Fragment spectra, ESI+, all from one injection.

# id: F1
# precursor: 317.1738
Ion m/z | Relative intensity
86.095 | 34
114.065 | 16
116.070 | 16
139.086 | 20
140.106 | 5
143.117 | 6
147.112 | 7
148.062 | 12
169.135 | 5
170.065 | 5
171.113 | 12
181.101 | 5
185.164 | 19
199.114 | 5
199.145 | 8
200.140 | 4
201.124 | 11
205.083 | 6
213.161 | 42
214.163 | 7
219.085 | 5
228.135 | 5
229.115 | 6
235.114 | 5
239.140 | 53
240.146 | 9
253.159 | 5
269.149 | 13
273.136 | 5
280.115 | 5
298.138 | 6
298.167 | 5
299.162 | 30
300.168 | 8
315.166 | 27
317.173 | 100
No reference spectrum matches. Formula: undetermined. Neutral losses: H2O to 299.162, C6H10O4 to 171.113. By mass alone: 147.112 C6H15N2O2+, 116.070 C5H10NO2+, 114.065 C4H8N3O+. Eluted at 99 s.

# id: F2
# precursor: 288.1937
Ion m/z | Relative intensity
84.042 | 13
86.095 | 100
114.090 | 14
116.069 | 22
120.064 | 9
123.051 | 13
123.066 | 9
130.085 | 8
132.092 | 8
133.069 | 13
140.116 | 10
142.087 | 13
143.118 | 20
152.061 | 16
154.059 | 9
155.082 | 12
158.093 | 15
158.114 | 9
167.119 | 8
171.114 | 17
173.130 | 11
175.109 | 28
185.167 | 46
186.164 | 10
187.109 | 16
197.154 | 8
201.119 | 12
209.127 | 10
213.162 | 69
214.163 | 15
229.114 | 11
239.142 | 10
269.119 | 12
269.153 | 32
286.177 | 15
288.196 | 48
Best ion formula, uncertain: C13H26N3O4+. This scan alone may not settle the call. Eluted at 100 s.

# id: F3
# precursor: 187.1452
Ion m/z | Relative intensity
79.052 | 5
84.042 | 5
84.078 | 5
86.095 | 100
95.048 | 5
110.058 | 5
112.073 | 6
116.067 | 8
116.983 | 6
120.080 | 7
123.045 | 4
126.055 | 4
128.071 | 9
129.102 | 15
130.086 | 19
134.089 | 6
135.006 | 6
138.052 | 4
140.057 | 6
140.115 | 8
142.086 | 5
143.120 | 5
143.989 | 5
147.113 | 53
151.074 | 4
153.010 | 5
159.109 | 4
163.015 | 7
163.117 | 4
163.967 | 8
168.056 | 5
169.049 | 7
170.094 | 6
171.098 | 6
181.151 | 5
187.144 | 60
Best ion formula, uncertain: C9H19N2O2+. Eluted at 101 s.

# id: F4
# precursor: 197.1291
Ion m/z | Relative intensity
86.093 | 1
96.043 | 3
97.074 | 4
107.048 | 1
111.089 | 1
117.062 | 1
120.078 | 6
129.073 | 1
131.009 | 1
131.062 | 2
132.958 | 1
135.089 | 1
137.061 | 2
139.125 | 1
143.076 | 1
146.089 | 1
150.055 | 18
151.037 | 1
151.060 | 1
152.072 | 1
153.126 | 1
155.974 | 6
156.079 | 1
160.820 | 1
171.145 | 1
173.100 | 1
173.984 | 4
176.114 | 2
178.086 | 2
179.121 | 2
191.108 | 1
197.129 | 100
Best ion formula, uncertain: C10H17N2O2+. Eluted at 101 s.

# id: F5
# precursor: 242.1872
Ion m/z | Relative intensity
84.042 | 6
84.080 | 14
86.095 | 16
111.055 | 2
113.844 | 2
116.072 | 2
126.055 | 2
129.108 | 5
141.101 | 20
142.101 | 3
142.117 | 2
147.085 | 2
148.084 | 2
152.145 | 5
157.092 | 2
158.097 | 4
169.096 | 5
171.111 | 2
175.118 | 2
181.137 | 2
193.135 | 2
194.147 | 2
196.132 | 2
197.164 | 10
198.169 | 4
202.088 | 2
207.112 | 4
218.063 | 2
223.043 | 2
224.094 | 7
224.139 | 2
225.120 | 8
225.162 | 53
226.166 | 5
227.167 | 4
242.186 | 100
Composition C12H24N3O2+; not identified further. This scan alone may not settle the call. Eluted at 104 s.

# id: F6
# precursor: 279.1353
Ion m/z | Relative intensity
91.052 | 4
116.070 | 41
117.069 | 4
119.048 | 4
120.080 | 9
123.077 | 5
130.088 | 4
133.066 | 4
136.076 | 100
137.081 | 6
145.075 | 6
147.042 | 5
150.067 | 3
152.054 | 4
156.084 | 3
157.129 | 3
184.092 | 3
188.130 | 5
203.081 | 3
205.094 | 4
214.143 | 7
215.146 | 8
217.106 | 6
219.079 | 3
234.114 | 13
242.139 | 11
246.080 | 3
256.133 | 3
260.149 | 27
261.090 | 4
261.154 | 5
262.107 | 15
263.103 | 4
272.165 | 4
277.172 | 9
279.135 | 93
Likely tyrosyl-proline, NC(Cc1ccc(O)cc1)C(=O)N1CCCC1C(=O)O or a close isomer (C14H18N2O4, [M+H]+). Likely class: Carboxylic acids and derivatives. Confidence 0.75. Eluted at 103 s.
Possible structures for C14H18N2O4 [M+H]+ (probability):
  0.42 tyrosyl-proline, NC(Cc1ccc(O)cc1)C(=O)N1CCCC1C(=O)O
  0.58 not listed
Peak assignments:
  116.070 = C5H10NO2+
  120.080 = C8H10N+
  123.077 = C3H11N2O3+
  136.076 = C8H10NO+
  145.075 = C9H9N2+
  262.107 = C14H16NO4+ (loss of NH3)
  263.103 = C13H15N2O4+ (loss of CH4)
  279.135 = C14H19N2O4+ precursor

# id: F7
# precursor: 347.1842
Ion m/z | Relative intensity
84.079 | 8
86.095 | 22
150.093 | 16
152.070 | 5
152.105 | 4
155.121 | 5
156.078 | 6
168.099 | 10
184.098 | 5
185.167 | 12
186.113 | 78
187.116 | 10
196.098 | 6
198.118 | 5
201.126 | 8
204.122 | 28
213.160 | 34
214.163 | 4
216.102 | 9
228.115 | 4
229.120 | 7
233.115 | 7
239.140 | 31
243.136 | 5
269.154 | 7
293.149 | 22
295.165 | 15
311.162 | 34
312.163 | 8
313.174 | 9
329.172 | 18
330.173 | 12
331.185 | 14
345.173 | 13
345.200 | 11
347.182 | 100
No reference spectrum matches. Formula: undetermined. Neutral losses: H2O to 329.172, 2 H2O to 311.162, C6H10O4 to 201.126. Eluted at 101 s.

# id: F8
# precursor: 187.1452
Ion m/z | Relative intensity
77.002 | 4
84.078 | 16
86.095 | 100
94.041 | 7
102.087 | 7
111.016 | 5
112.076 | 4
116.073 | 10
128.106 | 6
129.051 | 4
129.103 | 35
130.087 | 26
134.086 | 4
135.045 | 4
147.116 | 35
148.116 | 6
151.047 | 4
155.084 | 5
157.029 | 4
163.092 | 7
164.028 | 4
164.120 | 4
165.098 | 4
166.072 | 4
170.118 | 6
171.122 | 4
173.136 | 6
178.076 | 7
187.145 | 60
Composition C9H19N2O2+; not identified further. This scan alone may not settle the call. Eluted at 99 s.

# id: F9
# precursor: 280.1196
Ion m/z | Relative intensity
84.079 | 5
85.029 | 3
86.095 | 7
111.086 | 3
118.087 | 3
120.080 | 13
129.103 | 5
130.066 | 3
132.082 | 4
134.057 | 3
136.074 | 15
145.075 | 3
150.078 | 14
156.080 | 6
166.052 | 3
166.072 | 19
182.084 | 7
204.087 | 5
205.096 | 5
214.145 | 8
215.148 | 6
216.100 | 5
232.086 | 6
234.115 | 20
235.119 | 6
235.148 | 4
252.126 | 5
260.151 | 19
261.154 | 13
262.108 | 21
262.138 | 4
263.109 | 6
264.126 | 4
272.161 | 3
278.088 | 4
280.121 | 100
Likely metal adduct ion. Confidence 0.58. Eluted at 99 s.

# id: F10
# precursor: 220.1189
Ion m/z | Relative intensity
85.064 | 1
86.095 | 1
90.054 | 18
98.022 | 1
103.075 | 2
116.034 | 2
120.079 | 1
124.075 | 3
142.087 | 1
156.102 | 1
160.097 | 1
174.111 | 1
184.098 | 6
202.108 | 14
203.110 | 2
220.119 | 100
Composition C9H18NO5+; not identified further. This scan alone may not settle the call. Eluted at 102 s.

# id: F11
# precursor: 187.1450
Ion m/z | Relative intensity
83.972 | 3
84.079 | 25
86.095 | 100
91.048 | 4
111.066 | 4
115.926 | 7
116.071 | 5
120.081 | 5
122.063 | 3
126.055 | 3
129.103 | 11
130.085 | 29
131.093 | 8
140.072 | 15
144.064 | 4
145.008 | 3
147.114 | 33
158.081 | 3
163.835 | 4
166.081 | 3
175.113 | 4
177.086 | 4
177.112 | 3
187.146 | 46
Composition C9H19N2O2+; not identified further. This scan alone may not settle the call. Eluted at 100 s.

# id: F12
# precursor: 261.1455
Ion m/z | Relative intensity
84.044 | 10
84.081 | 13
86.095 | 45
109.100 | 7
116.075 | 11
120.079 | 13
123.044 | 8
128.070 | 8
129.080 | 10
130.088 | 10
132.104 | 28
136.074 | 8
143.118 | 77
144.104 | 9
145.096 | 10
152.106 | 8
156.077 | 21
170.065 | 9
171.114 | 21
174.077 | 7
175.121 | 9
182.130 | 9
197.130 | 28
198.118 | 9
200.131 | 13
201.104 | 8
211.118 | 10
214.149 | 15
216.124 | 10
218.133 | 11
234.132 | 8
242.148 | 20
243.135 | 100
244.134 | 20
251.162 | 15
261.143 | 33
[M+H]+ of C11H20N2O5; a weak lead is gamma-Glutamylleucine, CC(C)CC(NC(=O)CCC(N)C(=O)O)C(=O)O or something close to it. Likely class: Carboxylic acids and derivatives. This scan alone may not settle the call. Confidence 0.54. Eluted at 98 s.
Possible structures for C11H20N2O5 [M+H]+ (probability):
  0.05 Glu-Leu, CC(C)CC(NC(=O)C(N)CCC(=O)O)C(=O)O
  0.05 glutamylisoleucine, CCC(C)C(NC(=O)C(N)CCC(=O)O)C(=O)O
  0.05 gamma-Glutamylleucine, CC(C)CC(NC(=O)CCC(N)C(=O)O)C(=O)O
  0.85 not listed
Peak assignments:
  84.044 = C4H6NO+
  84.081 = C5H10N+
  123.044 = C7H7O2+
  128.070 = C6H10NO2+
  143.118 = C7H15N2O+
  145.096 = C6H13N2O2+
  152.106 = C9H14NO+
  171.114 = C8H15N2O2+ (loss of C3H6O3)
  216.124 = C10H18NO4+ (loss of CH3NO)
  243.135 = C11H19N2O4+ (loss of H2O)
  261.143 = C11H21N2O5+ precursor

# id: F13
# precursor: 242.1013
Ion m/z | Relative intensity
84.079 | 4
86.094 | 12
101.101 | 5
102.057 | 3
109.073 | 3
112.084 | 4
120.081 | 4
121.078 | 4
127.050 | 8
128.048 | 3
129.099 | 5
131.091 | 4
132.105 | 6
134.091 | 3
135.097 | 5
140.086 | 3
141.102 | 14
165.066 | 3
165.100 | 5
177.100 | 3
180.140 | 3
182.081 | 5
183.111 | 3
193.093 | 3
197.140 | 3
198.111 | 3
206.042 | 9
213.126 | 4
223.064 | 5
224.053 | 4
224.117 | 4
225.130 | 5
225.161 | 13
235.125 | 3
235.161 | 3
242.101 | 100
Composition C9H17NNaO5+; not identified further. Another ion of the same compound would help confirm this. Eluted at 100 s.

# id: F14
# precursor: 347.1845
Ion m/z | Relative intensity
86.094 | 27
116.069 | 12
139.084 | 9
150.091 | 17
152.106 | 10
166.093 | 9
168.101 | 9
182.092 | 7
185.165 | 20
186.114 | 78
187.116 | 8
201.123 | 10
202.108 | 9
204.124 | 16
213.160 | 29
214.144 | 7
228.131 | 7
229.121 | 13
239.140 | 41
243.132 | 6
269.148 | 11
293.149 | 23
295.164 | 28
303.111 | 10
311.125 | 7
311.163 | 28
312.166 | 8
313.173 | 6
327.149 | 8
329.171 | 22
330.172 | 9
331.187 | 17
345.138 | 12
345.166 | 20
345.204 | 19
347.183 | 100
Best ion formula, uncertain: C15H27N2O7+. The call may need more than this one scan. Eluted at 100 s.

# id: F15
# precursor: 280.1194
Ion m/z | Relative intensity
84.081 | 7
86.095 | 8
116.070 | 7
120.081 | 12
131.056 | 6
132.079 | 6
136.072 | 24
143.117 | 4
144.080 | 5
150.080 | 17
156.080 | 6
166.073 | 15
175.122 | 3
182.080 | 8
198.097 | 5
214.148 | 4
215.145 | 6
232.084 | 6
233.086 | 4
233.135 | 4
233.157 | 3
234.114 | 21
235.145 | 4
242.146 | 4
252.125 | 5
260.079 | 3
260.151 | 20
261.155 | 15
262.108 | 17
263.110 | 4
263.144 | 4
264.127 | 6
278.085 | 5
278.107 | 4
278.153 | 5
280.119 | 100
Likely metal adduct ion. Confidence 0.58. Eluted at 100 s.

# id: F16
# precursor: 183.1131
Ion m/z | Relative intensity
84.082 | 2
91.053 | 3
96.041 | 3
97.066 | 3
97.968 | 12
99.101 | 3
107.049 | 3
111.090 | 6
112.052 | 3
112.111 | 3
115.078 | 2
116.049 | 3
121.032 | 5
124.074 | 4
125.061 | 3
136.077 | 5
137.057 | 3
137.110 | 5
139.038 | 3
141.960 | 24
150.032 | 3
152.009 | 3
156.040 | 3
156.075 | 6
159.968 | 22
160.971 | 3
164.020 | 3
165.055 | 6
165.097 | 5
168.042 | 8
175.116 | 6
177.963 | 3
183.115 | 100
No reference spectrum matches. Formula: undetermined. By mass alone: 97.066 C6H9O+, 84.082 C5H10N+. Eluted at 98 s.

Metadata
Species: Mus musculus
Acquired on: maXis
Preparation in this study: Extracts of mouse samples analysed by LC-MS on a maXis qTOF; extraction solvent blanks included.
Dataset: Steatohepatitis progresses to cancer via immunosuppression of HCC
